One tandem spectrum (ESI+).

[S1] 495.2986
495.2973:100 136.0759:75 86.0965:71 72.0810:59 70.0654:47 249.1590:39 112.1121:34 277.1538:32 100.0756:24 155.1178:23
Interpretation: C28H39N4O4+; most likely C28H38N4O4 as [M+H]+. No structure assigned. This scan alone may not settle the call. Retention time: 2.1 min.
Ranked candidates for C28H38N4O4 [M+H]+: O=C1CC2NCCCNCCCCN(CCCN1)C(=O)CCc1ccc(O)c(c1)Oc1ccc2cc1 (in silico): 12% | something else: 88%

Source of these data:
Organism: Mus musculus
Acquired on: Q-Exactive
Preparation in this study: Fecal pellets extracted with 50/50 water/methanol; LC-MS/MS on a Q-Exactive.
Dose: 6 weeks
Extract: 50/50 water/methanol
Latitude and longitude as deposited: 32.84 N, 117.26 W
Medium: high-fat diet
Treatment: room air control
Time: collection 10
Cage: 8
Setting: On counter
Genotype: LDLR knockout
Material: feces
Dataset: Mouse Fecal Metabolites
